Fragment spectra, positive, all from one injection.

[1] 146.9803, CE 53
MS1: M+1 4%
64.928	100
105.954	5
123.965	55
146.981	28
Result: Likely inorganic or metal-containing ion. Eluted at 50 s.

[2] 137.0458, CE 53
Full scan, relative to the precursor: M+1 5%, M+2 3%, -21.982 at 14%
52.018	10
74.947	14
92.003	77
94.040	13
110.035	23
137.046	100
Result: Ion formula probably C5H5N4O+. Eluted at 53 s.

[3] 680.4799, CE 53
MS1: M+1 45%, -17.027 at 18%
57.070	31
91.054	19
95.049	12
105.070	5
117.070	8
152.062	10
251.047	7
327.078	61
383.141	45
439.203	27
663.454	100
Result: Likely Tris(2,4-di-tert-butylphenyl)phosphate, CC(C)(C)c1ccc(OP(=O)(Oc2ccc(C(C)(C)C)cc2C(C)(C)C)Oc2ccc(C(C)(C)C)cc2C(C)(C)C)c(C(C)(C)C)c1 or a close isomer (C42H63O4P, [M+NH4]+). Eluted at 53 s.
Candidates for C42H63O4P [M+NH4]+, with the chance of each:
34% Tris(2,4-di-tert-butylphenyl)phosphate, CC(C)(C)c1ccc(OP(=O)(Oc2ccc(C(C)(C)C)cc2C(C)(C)C)Oc2ccc(C(C)(C)C)cc2C(C)(C)C)c(C(C)(C)C)c1
6% tris(3,5-ditert-butylphenyl) phosphate, CC(C)(C)c1cc(OP(=O)(Oc2cc(C(C)(C)C)cc(C(C)(C)C)c2)Oc2cc(C(C)(C)C)cc(C(C)(C)C)c2)cc(C(C)(C)C)c1
5% tris[4-(2,4,4-trimethylpentan-2-yl)phenyl] phosphate, CC(C)(C)CC(C)(C)c1ccc(OP(=O)(Oc2ccc(C(C)(C)CC(C)(C)C)cc2)Oc2ccc(C(C)(C)CC(C)(C)C)cc2)cc1
3% tris(3,4-ditert-butylphenyl) phosphate, CC(C)(C)c1ccc(OP(=O)(Oc2ccc(C(C)(C)C)c(C(C)(C)C)c2)Oc2ccc(C(C)(C)C)c(C(C)(C)C)c2)cc1C(C)(C)C
52% not listed

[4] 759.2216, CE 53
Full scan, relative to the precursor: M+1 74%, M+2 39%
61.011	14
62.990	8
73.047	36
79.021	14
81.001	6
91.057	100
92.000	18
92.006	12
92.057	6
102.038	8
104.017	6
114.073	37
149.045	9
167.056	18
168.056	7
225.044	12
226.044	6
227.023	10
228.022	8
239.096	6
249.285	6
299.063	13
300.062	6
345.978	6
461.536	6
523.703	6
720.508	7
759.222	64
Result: By mass alone: 167.056 C6H7N4O2+, 149.045 C5H9O5+. Eluted at 53 s.

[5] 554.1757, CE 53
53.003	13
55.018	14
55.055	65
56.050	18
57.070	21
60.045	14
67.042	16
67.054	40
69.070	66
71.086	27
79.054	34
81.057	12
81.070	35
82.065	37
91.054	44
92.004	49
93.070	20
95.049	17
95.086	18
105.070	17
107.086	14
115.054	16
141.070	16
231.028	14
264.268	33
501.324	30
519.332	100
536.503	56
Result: By mass alone: 91.054 C7H7+, 82.065 C5H8N+, 69.070 C5H9+, 67.054 C5H7+, 55.055 C4H7+. Eluted at 56 s.

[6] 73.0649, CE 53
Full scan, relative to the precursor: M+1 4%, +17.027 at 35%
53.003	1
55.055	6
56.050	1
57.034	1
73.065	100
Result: Likely formula C4H8O ([M+H]+, ion C4H9O+). Eluted at 57 s.
Candidates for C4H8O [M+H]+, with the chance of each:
26% 2-methylpropanal, CC(C)C=O
14% Butanone, CCC(C)=O
13% Butanal, CCCC=O
5% Tetrahydrofuran, C1CCOC1
42% not listed

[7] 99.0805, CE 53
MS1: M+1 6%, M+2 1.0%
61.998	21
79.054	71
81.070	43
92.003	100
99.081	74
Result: Likely formula C6H10O ([M+H]+, ion C6H11O+). Eluted at 60 s.

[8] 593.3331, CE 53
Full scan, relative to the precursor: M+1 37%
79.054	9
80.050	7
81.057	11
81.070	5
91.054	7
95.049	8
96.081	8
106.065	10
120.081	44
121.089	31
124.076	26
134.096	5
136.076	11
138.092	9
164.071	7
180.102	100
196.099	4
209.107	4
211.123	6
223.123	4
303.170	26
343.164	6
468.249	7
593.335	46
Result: Tentatively Urobilinogen, CCC1=C(C)C(Cc2[nH]c(Cc3[nH]c(CC4NC(=O)C(C)=C4CC)c(C)c3CCC(=O)O)c(CCC(=O)O)c2C)NC1=O (C33H44N4O6, [M+H]+). Eluted at 60 s.
Candidates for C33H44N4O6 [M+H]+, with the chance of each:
52% Urobilinogen, CCC1=C(C)C(Cc2[nH]c(Cc3[nH]c(CC4NC(=O)C(C)=C4CC)c(C)c3CCC(=O)O)c(CCC(=O)O)c2C)NC1=O
7% CCC1=C(C)C(Cc2[nH]c(Cc3[nH]c(CC4NC(=O)C(CC)=C4C)c(C)c3CCC(=O)O)c(CCC(=O)O)c2C)NC1=O
41% not listed

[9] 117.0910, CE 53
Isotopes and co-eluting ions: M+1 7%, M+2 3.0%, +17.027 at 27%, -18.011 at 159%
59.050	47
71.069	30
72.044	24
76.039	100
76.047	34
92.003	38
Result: Likely formula C6H12O2 ([M+H]+, ion C6H13O2+). Much of the strong signal is not assigned to this ion. Eluted at 60 s.

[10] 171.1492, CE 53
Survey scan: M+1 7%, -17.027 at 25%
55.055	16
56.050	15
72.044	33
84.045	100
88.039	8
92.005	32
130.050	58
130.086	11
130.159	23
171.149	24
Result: Likely formula C9H18N2O ([M+H]+, ion C9H19N2O+). Eluted at 63 s.
Candidates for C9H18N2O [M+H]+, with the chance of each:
36% 3-Cyclohexyl-1,1-dimethylurea, CN(C)C(=O)NC1CCCCC1
4% N,N,4,4,6-pentamethyl-5,6-dihydro-1,3-oxazin-2-amine, CC1CC(C)(C)N=C(N(C)C)O1
60% not listed

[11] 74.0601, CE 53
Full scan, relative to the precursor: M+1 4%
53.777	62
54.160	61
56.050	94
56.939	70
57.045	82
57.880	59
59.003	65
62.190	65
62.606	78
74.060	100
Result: Likely formula C3H7NO ([M+H]+, ion C3H8NO+). Eluted at 66 s.

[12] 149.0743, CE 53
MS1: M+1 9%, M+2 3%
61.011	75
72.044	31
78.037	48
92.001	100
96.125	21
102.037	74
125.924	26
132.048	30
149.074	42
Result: Composition C5H13N2OS+; not identified further. Likely class: Carboxylic acids and derivatives. Eluted at 67 s.

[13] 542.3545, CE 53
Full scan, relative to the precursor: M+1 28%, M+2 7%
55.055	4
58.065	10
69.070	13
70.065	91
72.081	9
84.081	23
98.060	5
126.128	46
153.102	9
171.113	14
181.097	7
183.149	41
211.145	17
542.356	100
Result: Likely formula C26H47N5O7 ([M+H]+, ion C26H48N5O7+). Eluted at 67 s.

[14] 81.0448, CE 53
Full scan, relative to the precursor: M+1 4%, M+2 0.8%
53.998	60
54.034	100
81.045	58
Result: Likely formula C4H4N2 ([M+H]+, ion C4H5N2+). Eluted at 69 s.
Candidates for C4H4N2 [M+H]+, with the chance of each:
30% Pyrimidine, c1cncnc1
13% Pyrazine, c1cnccn1
7% Pyridazine, c1ccnnc1
50% not listed

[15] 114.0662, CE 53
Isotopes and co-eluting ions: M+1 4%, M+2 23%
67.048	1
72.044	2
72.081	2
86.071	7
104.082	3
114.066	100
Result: Likely formula C4H7N3O ([M+H]+, ion C4H8N3O+). Eluted at 70 s.
Candidates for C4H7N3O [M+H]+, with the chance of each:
16% Creatinine, Cn1cc(O)nc1N
84% not listed

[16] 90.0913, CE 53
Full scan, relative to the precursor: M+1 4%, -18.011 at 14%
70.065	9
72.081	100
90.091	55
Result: [M+H]+ of C4H11NO, probably Dimethylethanolamine, CN(C)CCO. Eluted at 70 s.
Candidates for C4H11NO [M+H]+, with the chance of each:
77% Dimethylethanolamine, CN(C)CCO
23% not listed

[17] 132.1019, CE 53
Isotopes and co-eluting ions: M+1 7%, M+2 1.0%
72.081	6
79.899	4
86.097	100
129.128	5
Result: Likely formula C6H13NO2 ([M+H]+, ion C6H14NO2+). Eluted at 70 s.
Candidates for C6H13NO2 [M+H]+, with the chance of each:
24% Isoleucine, CCC(C)C(N)C(=O)O
4% Leucine, CC(C)CC(N)C(=O)O
72% not listed

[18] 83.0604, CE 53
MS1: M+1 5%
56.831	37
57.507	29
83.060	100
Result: Composition C4H7N2+; not identified further. This scan alone may not settle the call. Eluted at 73 s.

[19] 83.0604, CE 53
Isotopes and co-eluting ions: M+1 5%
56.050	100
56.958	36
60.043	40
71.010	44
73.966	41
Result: Likely formula C4H6N2 ([M+H]+, ion C4H7N2+). Much of the strong signal is not assigned to this ion. Eluted at 73 s.

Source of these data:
Source: Mus musculus
Instrument: Thermo Q Exactive Orbitrap
Preparation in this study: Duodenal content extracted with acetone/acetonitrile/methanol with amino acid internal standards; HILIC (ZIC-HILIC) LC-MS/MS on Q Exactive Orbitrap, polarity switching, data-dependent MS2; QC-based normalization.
Treatment: vehicle (saline)
Time: 4 h after injection
Material: duodenum intestinal content
This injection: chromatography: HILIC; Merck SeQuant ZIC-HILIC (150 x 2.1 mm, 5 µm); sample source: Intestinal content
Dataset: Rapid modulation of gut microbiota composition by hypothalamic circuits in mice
